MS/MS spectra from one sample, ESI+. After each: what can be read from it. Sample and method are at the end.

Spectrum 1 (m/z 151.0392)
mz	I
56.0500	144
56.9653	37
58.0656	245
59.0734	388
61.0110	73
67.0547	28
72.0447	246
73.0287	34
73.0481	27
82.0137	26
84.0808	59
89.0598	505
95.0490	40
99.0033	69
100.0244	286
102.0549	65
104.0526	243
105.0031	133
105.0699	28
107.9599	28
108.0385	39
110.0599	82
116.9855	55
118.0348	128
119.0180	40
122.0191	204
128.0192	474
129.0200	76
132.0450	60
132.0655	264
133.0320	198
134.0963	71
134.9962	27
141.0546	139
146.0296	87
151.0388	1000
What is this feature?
Small ions: 102.0549 C4H8NO2+, 95.0490 C6H7O+, 89.0598 C4H9O2+, 84.0808 C5H10N+, 73.0287 C3H5O2+, 72.0447 C3H6NO+. Possible markers: 89.0598 (polyethylene glycol unit). No formula scored well. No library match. Retention 1.0 min.

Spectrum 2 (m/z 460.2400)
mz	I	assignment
70.0654	173	C4H8N+
72.0810	1000	C4H10N+
84.0445	169	C4H6NO+
84.0809	285	C5H10N+
86.0965	974	C5H12N+
87.0998	63
101.0710	135	C4H9N2O+
102.0550	140	C4H8NO2+
116.0706	576	C5H10NO2+
117.0738	49
129.0656	97	C5H9N2O2+
129.1022	460	C6H13N2O+
130.0863	91	C6H12NO2+
132.1015	85	C6H14NO2+
147.0767	88	C5H11N2O3+
147.1129	120	C6H15N2O2+
155.0813	59	C7H11N2O2+
156.0765	57	C6H10N3O2+
173.0924	53	C7H13N2O3+
173.1288	179	C8H17N2O2+
185.1651	62	C10H21N2O+
197.1283	119	C10H17N2O2+
201.0870	117	C8H13N2O4+
201.1231	141	C9H17N2O3+
214.1185	65	C9H16N3O3+
215.1394	86	C10H19N2O3+
229.1545	497	C11H21N2O3+
230.1578	109
231.1706	290	C11H23N2O3+
240.0980	54	C10H14N3O4+
242.1497	72	C11H20N3O3+
243.1339	120	C11H19N2O4+
244.0925	48	C9H14N3O5+
260.1604	62	C11H22N3O4+
260.1964	58	C12H26N3O3+
329.1456	47	C13H21N4O6+
Annotation?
Ion C19H34N5O8+, likely [M+H]+ of C19H33N5O8; structure open. Confidence 0.83. Retention 1.0 min.

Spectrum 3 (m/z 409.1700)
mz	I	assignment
70.0654	223	C4H8N+
72.0810	502	C4H10N+
83.0608	60	C4H7N2+
84.0445	916	C4H6NO+
84.0808	161	C5H10N+
86.0966	236	C5H12N+
87.0554	45	C3H7N2O+
88.0393	140	C3H6NO2+
102.0548	217	C4H8NO2+
116.0706	109	C5H10NO2+
120.0808	1000	C8H10N+
129.0660	73	C5H9N2O2+
129.1024	135	C6H13N2O+
133.0610	108	C4H9N2O3+
136.0758	389	C8H10NO+
165.0550	89	C9H9O3+
166.0863	628	C9H12NO2+
181.0609	263	C8H9N2O3+
182.0812	271	C9H12NO3+
183.1131	176	C9H15N2O2+
198.0870	130	C8H12N3O3+
199.0718	111	C8H11N2O4+
201.1232	169	C9H17N2O3+
209.0555	193	C9H9N2O4+
211.1083	43	C10H15N2O3+
213.1238	123	C10H17N2O3+
217.0973	42	C12H13N2O2+
226.0822	238	C9H12N3O4+
227.0664	84	C9H11N2O5+
244.0926	217	C9H14N3O5+
245.0929	97	C13H13N2O3+
249.1578	64
266.1110	313
328.1287	282	C17H18N3O4+ (CH7NO3 lost)
365.1800	223
391.1611	81	C18H23N4O6+ (H2O lost)
Identity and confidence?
Ion C18H25N4O7+, likely [M+H]+ of C18H24N4O7; structure open. Confidence 0.75. Retention 1.0 min.

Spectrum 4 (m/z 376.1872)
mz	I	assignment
60.0449	87	C2H6NO+
70.0654	1000	C4H8N+
72.0810	201	C4H10N+
84.0807	62	C5H10N+
86.0965	179	C5H12N+
102.0551	47	C4H8NO2+
114.0551	45	C5H8NO2+
116.0706	246	C5H10NO2+
118.0863	144	C5H12NO2+
129.1022	88	C6H13N2O+
132.1021	44	C6H14NO2+
136.0757	450	C8H10NO+
145.0607	64	C5H9N2O3+
175.1075	67	C7H15N2O3+
213.1234	576	C10H17N2O3+
229.0789	50
233.1286	315	C13H17N2O2+
261.1230	224	C14H17N2O3+
376.1830	46	precursor
Best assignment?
Tentatively Tyr-Pro-Pro, NC(Cc1ccc(O)cc1)C(=O)N1CCCC1C(=O)N1CCCC1C(=O)O or a related isomer (C19H25N3O5, [M+H]+). Confidence 0.55. Retention 1.1 min.
Chance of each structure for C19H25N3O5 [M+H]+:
Tyr-Pro-Pro, NC(Cc1ccc(O)cc1)C(=O)N1CCCC1C(=O)N1CCCC1C(=O)O, p=55%
none of these, p=45%

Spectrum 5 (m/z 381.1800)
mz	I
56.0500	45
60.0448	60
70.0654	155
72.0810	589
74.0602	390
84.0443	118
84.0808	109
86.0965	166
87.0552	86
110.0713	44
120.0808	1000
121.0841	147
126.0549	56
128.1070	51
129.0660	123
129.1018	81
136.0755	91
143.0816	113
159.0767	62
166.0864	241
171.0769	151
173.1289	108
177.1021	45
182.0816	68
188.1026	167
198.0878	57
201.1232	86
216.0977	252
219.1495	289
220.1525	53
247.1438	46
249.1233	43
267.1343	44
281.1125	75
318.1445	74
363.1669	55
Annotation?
Tentative formulas, best first: C22H25N2O4+ (85% of fragment height); C14H29N4O6S+ (100% of fragment height). Top candidate: [M+H]+ of C22H24N2O4. If C22H25N2O4+: fragment formulas: 267.1343 C13H19N2O4+, 249.1233 C13H17N2O3+, 247.1438 C14H19N2O2+, 219.1495 C13H19N2O+, 201.1232 C9H17N2O3+, 182.0816 C9H12NO3+, 177.1021 C10H13N2O+, 173.1289 C8H17N2O2+, 171.0769 C7H11N2O3+, 166.0864 C9H12NO2+, 159.0767 C6H11N2O3+, 143.0816 C6H11N2O2+, 136.0755 C8H10NO+, 129.1018 C6H13N2O+, 129.0660 C5H9N2O2+, 128.1070 C7H14NO+, 126.0549 C6H8NO2+, 120.0808 C8H10N+, 87.0552 C3H7N2O+, 86.0965 C5H12N+, 84.0808 C5H10N+, 84.0443 C4H6NO+, 74.0602 C3H8NO+, 72.0810 C4H10N+, 70.0654 C4H8N+, 60.0448 C2H6NO+, 56.0500 C3H6N+. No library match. Retention 1.1 min.

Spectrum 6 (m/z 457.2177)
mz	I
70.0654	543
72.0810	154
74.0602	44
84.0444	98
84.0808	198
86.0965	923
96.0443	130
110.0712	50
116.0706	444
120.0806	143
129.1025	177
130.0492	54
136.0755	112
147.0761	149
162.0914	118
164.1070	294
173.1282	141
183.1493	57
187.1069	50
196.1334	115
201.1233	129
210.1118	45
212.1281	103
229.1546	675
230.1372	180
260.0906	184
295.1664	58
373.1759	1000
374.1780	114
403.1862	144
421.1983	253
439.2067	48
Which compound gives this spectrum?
Precursor loses 2 H2O to 421.1983, 3 H2O to 403.1862. Tentative formulas, best first: C21H33N2O9+ (92% of fragment height). Top candidate: [M+H]+ of C21H32N2O9. If C21H33N2O9+: main product ions: 439.2067 C21H31N2O8+, 421.1983 C21H29N2O7+, 403.1862 C21H27N2O6+, 373.1759 C20H25N2O5+, 229.1546 C11H21N2O3+, 212.1281 C11H18NO3+, 210.1118 C11H16NO3+, 201.1233 C9H17N2O3+, 196.1334 C11H18NO2+, 187.1069 C8H15N2O3+, 183.1493 C10H19N2O+, 173.1282 C8H17N2O2+, 164.1070 C10H14NO+, 162.0914 C10H12NO+, 147.0761 C5H11N2O3+, 136.0755 C8H10NO+, 130.0492 C5H8NO3+, 129.1025 C6H13N2O+, 120.0806 C8H10N+, 116.0706 C5H10NO2+, 96.0443 C5H6NO+, 86.0965 C5H12N+, 84.0808 C5H10N+, 84.0444 C4H6NO+, 74.0602 C3H8NO+, 72.0810 C4H10N+, 70.0654 C4H8N+. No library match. Retention 1.1 min.

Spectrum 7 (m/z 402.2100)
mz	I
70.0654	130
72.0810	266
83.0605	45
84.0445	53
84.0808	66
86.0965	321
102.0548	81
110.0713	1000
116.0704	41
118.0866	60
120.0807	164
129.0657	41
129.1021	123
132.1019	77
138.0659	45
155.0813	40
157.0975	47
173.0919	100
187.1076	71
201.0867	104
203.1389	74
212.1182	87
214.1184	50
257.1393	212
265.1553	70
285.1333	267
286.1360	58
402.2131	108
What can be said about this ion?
Small ions: 173.0919 C7H13N2O3+, 132.1019 C6H14NO2+, 129.1021 C6H13N2O+, 120.0807 C8H10N+, 118.0866 C5H12NO2+, 110.0713 C5H8N3+, 102.0548 C4H8NO2+, 86.0965 C5H12N+, 84.0808 C5H10N+, 84.0445 C4H6NO+, 72.0810 C4H10N+, 70.0654 C4H8N+. Possible markers: 120.0807 (phenylalanine immonium), 110.0713 (histidine immonium), 86.0965 (leucine or isoleucine immonium). No formula scored well. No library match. Retention 1.1 min.

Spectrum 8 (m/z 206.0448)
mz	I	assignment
72.0810	58
146.0601	57
178.0498	1000	C9H8NO3+ (CO lost)
179.0531	55
188.0705	106
190.1227	84
206.0449	951	precursor
What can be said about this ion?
Likely xanthurenic acid, O=C(O)c1cc(O)c2cccc(O)c2n1 (C10H7NO4, [M+H]+). Confidence 0.73. Retention 1.1 min.
Chance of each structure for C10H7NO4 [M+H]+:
xanthurenic acid, O=C(O)c1cc(O)c2cccc(O)c2n1, p=73%
none of these, p=27%

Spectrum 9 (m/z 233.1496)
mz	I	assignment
56.0500	89	C3H6N+
72.0811	164	C4H10N+
74.0603	1000	C3H8NO+
84.0444	46	C4H6NO+
84.0809	141	C5H10N+
86.0965	425	C5H12N+
87.0998	55
101.0711	49	C4H9N2O+
129.1022	44	C6H13N2O+
130.0688	59
132.1019	308	C6H14NO2+
187.1441	182	C9H19N2O2+ (CH2O2 lost)
215.1396	64	C10H19N2O3+ (H2O lost)
233.1501	131	precursor
Identity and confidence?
Ion C10H21N2O4+, likely [M+H]+ of C10H20N2O4; structure open. Confidence 0.95. Retention 1.1 min.
Chance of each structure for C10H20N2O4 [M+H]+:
Threonylleucine, CC(C)CC(NC(=O)C(N)C(C)O)C(=O)O, p=30%
Thr-Ile, CCC(C)C(NC(=O)C(N)C(C)O)C(=O)O, p=10%
none of these, p=60%

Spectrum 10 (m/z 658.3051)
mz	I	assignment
70.0654	1000	C4H8N+
86.0963	63	C5H12N+
130.0498	87	C5H8NO3+
147.0765	180	C5H11N2O3+
170.0448	73	C7H8NO4+
185.0925	190	C8H13N2O3+
187.0719	145
204.0981	172	C7H14N3O4+
213.0871	461	C9H13N2O4+
215.1391	162	C10H19N2O3+
270.1076	228	C11H16N3O5+
329.1088	70
398.1685	144
416.1773	783
417.1812	70
What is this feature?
Tentatively CC(C)CC(NC(=O)C(N)CCC(=O)O)C(=O)N1CCCC1C(=O)NC(CC(=O)O)C(=O)NCC(=O)NC(CCC(N)=O)C(=O)O or a related isomer (C27H43N7O12, [M+H]+). Confidence 0.52. Retention 1.2 min.
Chance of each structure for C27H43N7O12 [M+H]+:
CC(C)CC(NC(=O)C(N)CCC(=O)O)C(=O)N1CCCC1C(=O)NC(CC(=O)O)C(=O)NCC(=O)NC(CCC(N)=O)C(=O)O, p=38%
CCC(C)C(NC(=O)C(N)CCC(=O)O)C(=O)N1CCCC1C(=O)NC(CC(=O)O)C(=O)NCC(=O)NC(CCC(N)=O)C(=O)O (in silico), p=7%
none of these, p=55%

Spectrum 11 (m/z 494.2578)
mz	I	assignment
70.0654	219	C4H8N+
72.0811	301	C4H10N+
84.0444	39	C4H6NO+
84.0808	156	C5H10N+
86.0964	145	C5H12N+
110.0715	39	C5H8N3+
118.0861	53	C5H12NO2+
120.0811	35	C8H10N+
129.1023	127	C6H13N2O+
136.0760	67	C8H10NO+
169.0968	41	C8H13N2O2+
175.0249	37
186.1238	75	C8H16N3O2+
193.0970	34	C10H13N2O2+
228.1362	40	C13H19NNaO+
249.1231	35	C13H17N2O3+
256.1302	37
264.1326	35	C11H19N3NaO3+
282.1420	232	C11H21N3NaO4+
379.1952	311	C16H28N4NaO5+
423.2211	133	C18H32N4NaO6+ (C3H5NO lost)
424.2202	41	C19H30N5O6+ (C2H7NaO lost)
450.2325	245	C19H33N5NaO6+ (C2H4O lost)
494.2590	1000	precursor
What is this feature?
Best ion formula, uncertain: C21H37N5NaO7+. This ion alone may not settle the call. Confidence 0.70. Retention 1.2 min.

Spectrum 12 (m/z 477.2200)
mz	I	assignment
56.0500	287	C3H6N+
60.0449	205	C2H6NO+
70.0654	368	C4H8N+
72.0811	278	C4H10N+
74.0604	335	C3H8NO+
84.0446	405	C4H6NO+
84.0810	124	C5H10N+
86.0965	726	C5H12N+
102.0550	578	C4H8NO2+
104.0528	1000
116.0707	542	C5H10NO2+
126.0552	106	C6H8NO2+
129.0660	92	C5H9N2O2+
129.1024	119	C6H13N2O+
132.1020	482	C6H14NO2+
144.0806	83	C10H10N+
154.0498	428	C7H8NO3+
159.0764	100	C6H11N2O3+
171.0763	340	C7H11N2O3+
189.0868	884	C7H13N2O4+
197.1283	609	C10H17N2O2+
199.0713	99	C8H11N2O4+
201.1243	94	C9H17N2O3+
215.1393	87	C10H19N2O3+
216.0973	90	C8H14N3O4+
217.0824	796	C8H13N2O5+
231.0616	110	C8H11N2O6+
231.0984	77	C9H15N2O5+
233.1500	94	C10H21N2O4+
236.1011	535
243.1338	995	C11H19N2O4+
264.0952	272
282.1062	258
346.1238	233	C13H20N3O8+
379.1589	255	C16H27O10+ (C3H6N4 lost)
477.2133	473
Annotation?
Best ion formula, uncertain: C19H33N4O10+. Confidence 0.65. Retention 1.2 min.

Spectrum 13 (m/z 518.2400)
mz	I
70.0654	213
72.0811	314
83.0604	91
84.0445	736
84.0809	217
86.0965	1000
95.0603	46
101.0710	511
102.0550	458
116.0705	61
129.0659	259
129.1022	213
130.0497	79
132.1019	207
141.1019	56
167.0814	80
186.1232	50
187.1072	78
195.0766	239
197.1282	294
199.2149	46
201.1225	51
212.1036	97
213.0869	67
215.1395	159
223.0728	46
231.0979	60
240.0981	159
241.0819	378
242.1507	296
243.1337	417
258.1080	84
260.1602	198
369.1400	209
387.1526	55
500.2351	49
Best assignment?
Small ions: 167.0814 C8H11N2O2+, 141.1019 C7H13N2O+, 132.1019 C6H14NO2+, 130.0497 C5H8NO3+, 129.1022 C6H13N2O+, 129.0659 C5H9N2O2+, 116.0705 C5H10NO2+, 102.0550 C4H8NO2+, 101.0710 C4H9N2O+, 86.0965 C5H12N+, 84.0809 C5H10N+, 84.0445 C4H6NO+, 83.0604 C4H7N2+, 72.0811 C4H10N+, 70.0654 C4H8N+. Possible markers: 86.0965 (leucine or isoleucine immonium), 84.0809 (lysine or pipecolate immonium), 84.0445 (glutamate or glutamine fragment). No formula scored well. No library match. Retention 1.2 min.

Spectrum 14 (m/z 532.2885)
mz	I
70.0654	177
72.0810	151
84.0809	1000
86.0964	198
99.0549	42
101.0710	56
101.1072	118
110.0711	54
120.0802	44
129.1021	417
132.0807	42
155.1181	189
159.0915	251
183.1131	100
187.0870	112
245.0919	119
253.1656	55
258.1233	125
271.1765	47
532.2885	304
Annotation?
Small ions: 159.0915 C10H11N2+, 155.1181 C8H15N2O+, 129.1021 C6H13N2O+, 110.0711 C5H8N3+, 101.1072 C5H13N2+, 101.0710 C4H9N2O+, 86.0964 C5H12N+, 84.0809 C5H10N+, 72.0810 C4H10N+, 70.0654 C4H8N+. Possible markers: 159.0915 (tryptophan immonium), 86.0964 (leucine or isoleucine immonium), 84.0809 (lysine or pipecolate immonium). No formula scored well. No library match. Retention 1.2 min.

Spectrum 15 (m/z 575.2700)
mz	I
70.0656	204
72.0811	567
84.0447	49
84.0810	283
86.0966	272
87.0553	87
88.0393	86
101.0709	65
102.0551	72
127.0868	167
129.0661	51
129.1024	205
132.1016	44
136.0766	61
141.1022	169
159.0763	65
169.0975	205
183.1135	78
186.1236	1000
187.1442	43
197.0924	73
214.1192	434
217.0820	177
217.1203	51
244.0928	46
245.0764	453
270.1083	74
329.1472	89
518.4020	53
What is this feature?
Small ions: 169.0975 C8H13N2O2+, 159.0763 C6H11N2O3+, 141.1022 C7H13N2O+, 129.1024 C6H13N2O+, 129.0661 C5H9N2O2+, 127.0868 C6H11N2O+, 102.0551 C4H8NO2+, 101.0709 C4H9N2O+, 88.0393 C3H6NO2+, 87.0553 C3H7N2O+, 86.0966 C5H12N+, 84.0810 C5H10N+, 72.0811 C4H10N+, 70.0656 C4H8N+. Possible markers: 86.0966 (leucine or isoleucine immonium), 84.0810 (lysine or pipecolate immonium), 70.0656 (proline immonium). Tentative formulas, best first: C28H39N4O9+ (100% of fragment height). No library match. Retention 1.2 min.

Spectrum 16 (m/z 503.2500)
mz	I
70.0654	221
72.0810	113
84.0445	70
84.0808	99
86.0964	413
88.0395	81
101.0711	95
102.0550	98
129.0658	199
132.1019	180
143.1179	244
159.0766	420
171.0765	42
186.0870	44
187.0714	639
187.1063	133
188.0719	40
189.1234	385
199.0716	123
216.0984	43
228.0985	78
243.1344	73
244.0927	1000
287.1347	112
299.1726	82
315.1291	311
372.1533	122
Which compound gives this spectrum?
Small ions: 159.0766 C6H11N2O3+, 143.1179 C7H15N2O+, 132.1019 C6H14NO2+, 129.0658 C5H9N2O2+, 102.0550 C4H8NO2+, 101.0711 C4H9N2O+, 88.0395 C3H6NO2+, 86.0964 C5H12N+, 84.0808 C5H10N+, 84.0445 C4H6NO+, 72.0810 C4H10N+, 70.0654 C4H8N+. Possible markers: 86.0964 (leucine or isoleucine immonium), 70.0654 (proline immonium). Tentative formulas, best first: C25H35N4O7+ (92% of fragment height). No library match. Retention 1.2 min.

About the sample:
Organism: Homo sapiens
MS platform: Q Exactive
Preparation in this study: Stool (about 30 mg) extracted; C18 reversed-phase LC-MS/MS, positive mode, Q Exactive; 5 µL injection.
Method: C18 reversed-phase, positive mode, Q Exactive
Material: feces
Clinical group: inflammatory bowel disease
Dataset: SEED - Hyperbaric
Accession: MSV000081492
